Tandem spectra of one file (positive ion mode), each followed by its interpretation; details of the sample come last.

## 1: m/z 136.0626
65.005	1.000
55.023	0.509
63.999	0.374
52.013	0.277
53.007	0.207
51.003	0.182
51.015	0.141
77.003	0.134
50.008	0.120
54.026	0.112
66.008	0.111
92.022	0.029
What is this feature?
Ion formula probably C5H6N5+. This scan alone may not settle the call. Some main peaks are unassigned, so the spectrum may be mixed. Retention 1.1 min.

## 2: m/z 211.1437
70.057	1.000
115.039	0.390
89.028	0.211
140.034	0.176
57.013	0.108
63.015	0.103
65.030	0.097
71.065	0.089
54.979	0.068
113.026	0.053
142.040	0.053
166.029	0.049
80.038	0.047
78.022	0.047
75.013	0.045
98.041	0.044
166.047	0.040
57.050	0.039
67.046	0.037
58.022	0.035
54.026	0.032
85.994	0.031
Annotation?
Ion formula probably C11H19N2O2+. This scan alone may not settle the call. Some main peaks are unassigned, so the spectrum may be mixed. Retention 1.1 min.

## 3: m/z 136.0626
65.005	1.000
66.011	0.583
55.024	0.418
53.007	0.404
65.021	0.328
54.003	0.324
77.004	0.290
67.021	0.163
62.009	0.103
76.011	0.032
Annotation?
Ion formula probably C5H6N5+. This scan alone may not settle the call. Some main peaks are unassigned, so the spectrum may be mixed. Retention 1.1 min.

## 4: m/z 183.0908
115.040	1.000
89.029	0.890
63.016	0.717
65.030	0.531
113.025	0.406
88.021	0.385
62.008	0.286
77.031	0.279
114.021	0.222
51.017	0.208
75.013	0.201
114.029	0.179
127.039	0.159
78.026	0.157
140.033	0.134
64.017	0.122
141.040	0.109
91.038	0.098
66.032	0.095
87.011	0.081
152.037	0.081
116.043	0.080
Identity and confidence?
Ion formula probably C12H11N2+. This scan alone may not settle the call. Some main peaks are unassigned, so the spectrum may be mixed. Retention 1.1 min.

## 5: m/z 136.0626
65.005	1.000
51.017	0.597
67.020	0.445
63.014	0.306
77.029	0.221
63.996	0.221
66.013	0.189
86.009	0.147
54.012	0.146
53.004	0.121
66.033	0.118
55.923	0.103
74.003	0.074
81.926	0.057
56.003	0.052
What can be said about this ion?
Ion formula probably C5H6N5+. This scan alone may not settle the call. Some main peaks are unassigned, so the spectrum may be mixed. Retention 1.1 min.

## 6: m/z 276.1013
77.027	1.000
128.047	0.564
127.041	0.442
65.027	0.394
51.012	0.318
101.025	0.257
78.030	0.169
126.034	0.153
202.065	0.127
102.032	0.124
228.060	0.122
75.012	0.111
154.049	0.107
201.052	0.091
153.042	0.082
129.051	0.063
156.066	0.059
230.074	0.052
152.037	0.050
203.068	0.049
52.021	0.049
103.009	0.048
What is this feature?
Candidate ion formulas, none certain: C15H15FNO3+ (90% of fragment height). Top candidate: [M+H]+ of C15H14FNO3. Assuming C15H15FNO3+: assigned ions: 201.052 C12H9O3+, 156.066 C7H10NO3+, 154.049 C7H8NO3+, 102.032 C7H4N+. Retention 1.2 min.

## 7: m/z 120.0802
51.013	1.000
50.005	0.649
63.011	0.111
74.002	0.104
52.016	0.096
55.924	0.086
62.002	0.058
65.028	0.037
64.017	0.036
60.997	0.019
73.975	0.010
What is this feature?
Ion formula probably C8H10N+. Some main peaks are unassigned, so the spectrum may be mixed. Retention 1.2 min.

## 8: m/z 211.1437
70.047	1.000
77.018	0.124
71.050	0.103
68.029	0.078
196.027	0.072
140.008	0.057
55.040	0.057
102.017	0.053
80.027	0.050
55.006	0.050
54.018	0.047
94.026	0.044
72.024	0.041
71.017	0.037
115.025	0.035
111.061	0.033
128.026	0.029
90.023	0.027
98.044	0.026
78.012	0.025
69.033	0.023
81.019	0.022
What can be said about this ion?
Ion formula probably C11H19N2O2+. This scan alone may not settle the call. Some main peaks are unassigned, so the spectrum may be mixed. Retention 1.2 min.

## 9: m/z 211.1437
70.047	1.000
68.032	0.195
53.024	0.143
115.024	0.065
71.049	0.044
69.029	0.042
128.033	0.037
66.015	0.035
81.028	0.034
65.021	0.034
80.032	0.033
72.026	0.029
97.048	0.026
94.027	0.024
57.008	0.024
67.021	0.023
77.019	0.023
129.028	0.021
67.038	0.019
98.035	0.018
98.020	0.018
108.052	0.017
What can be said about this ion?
Ion formula probably C11H19N2O2+. Some main peaks are unassigned, so the spectrum may be mixed. Retention 1.2 min.

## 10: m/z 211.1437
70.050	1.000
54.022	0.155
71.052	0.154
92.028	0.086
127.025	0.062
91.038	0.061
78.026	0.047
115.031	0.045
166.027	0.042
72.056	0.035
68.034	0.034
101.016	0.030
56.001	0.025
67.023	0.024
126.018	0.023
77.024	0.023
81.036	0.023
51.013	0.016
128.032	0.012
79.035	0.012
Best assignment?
Ion formula probably C11H19N2O2+. This scan alone may not settle the call. Some main peaks are unassigned, so the spectrum may be mixed. Retention 1.2 min.

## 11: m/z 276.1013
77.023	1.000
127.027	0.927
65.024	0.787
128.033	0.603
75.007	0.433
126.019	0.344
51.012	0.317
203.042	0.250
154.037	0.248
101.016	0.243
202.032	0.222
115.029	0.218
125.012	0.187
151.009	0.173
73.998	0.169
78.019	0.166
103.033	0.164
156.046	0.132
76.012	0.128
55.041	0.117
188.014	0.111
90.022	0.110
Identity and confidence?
Small ions: 77.023 C2H5O3+, 75.007 C2H3O3+. Retention 1.2 min.

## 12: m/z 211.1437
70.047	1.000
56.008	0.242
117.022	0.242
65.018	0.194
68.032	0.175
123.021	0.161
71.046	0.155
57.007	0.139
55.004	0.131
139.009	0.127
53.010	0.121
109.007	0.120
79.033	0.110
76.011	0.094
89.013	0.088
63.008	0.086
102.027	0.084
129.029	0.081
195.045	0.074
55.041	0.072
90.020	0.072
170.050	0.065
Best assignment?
Ion formula probably C11H19N2O2+. This scan alone may not settle the call. Some main peaks are unassigned, so the spectrum may be mixed. Retention 1.2 min.

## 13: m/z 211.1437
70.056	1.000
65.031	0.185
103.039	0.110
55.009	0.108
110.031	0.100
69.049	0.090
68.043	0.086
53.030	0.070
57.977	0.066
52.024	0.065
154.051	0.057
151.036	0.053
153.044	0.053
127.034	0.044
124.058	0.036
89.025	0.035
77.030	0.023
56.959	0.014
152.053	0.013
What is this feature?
Ion formula probably C11H19N2O2+. This scan alone may not settle the call. Some main peaks are unassigned, so the spectrum may be mixed. Retention 1.2 min.

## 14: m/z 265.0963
140.058	1.000
205.090	0.851
151.064	0.551
115.062	0.379
178.076	0.324
206.095	0.306
141.061	0.213
167.074	0.183
177.068	0.178 = C14H9+ (C2H4N2O2 lost)
77.044	0.178
218.098	0.166
219.106	0.129
190.075	0.126
113.047	0.126
152.067	0.117
166.059	0.117
89.047	0.115
114.048	0.113
217.087	0.109
203.078	0.098
142.055	0.095
179.078	0.093
What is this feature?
Likely formula C16H12N2O2 ([M+H]+, ion C16H13N2O2+). This scan alone may not settle the call. Retention 1.2 min.

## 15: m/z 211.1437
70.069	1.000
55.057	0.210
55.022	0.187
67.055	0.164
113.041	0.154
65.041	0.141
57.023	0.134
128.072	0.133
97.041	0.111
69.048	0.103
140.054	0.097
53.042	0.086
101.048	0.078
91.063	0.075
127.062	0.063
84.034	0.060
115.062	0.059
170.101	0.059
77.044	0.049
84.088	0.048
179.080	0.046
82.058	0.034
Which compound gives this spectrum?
Ion formula probably C11H19N2O2+. Some main peaks are unassigned, so the spectrum may be mixed. Retention 1.2 min.

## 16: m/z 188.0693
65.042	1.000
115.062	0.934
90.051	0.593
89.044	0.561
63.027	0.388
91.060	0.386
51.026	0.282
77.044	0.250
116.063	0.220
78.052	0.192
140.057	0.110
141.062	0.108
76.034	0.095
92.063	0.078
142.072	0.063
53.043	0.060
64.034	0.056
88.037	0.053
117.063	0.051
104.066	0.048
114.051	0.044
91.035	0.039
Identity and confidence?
Ion formula probably C11H10NO2+. Some main peaks are unassigned, so the spectrum may be mixed. Retention 1.2 min.

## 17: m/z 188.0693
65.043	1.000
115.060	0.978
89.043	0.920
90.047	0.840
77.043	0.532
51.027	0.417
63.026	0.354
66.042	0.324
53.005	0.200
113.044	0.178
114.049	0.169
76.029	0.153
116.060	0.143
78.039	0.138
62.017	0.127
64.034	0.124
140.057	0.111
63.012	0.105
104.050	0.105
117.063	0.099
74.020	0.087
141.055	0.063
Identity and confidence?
Ion formula probably C11H10NO2+. Some main peaks are unassigned, so the spectrum may be mixed. Retention 1.2 min.

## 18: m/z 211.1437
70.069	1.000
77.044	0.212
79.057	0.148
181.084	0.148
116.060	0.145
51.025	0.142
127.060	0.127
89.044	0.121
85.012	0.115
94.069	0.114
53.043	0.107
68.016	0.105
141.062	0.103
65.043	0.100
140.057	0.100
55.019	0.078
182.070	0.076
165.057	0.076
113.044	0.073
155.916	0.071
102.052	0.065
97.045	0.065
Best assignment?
Ion formula probably C11H19N2O2+. Some main peaks are unassigned, so the spectrum may be mixed. Retention 1.2 min.

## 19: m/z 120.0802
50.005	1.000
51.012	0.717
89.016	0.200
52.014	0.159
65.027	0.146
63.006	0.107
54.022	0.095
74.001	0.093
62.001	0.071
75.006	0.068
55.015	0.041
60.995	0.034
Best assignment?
Ion formula C8H10N+; adduct and structure open. This scan alone may not settle the call. Some main peaks are unassigned, so the spectrum may be mixed. Retention 1.3 min.

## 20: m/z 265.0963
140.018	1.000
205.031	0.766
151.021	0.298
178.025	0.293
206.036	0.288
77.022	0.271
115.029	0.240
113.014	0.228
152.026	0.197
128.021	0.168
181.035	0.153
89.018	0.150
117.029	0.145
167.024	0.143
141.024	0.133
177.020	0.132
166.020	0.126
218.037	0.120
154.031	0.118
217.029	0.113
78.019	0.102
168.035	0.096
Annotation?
Ion formula C16H13N2O2+; adduct and structure open. This scan alone may not settle the call. Some main peaks are unassigned, so the spectrum may be mixed. Retention 1.3 min.

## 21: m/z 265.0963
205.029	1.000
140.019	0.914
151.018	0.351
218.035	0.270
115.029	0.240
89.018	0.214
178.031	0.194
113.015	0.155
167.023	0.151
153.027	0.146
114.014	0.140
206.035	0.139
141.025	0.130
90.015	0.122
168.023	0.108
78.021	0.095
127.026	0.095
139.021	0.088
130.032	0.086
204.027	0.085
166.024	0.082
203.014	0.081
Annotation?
Ion formula probably C16H13N2O2+. This scan alone may not settle the call. Retention 1.3 min.

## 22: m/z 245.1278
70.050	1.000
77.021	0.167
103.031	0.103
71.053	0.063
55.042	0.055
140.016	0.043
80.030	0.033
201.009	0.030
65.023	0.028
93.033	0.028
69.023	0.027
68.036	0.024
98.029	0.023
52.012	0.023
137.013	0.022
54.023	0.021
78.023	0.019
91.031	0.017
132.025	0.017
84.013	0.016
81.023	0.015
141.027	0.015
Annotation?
Ion formula probably C14H17N2O2+. This scan alone may not settle the call. Some main peaks are unassigned, so the spectrum may be mixed. Retention 1.3 min.

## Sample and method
Species: Antarctic bacteria
Mass spectrometer: Agilent QTOF
Study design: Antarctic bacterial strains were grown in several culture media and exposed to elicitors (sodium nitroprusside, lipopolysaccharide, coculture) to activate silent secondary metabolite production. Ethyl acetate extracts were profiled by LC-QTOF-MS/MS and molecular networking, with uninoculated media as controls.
Treatment: sodium nitroprusside (SNP)
Medium: M2
Data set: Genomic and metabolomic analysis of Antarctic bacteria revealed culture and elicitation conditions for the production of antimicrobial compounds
Keywords: Metabolome, Antarctic, Bacteria
MassIVE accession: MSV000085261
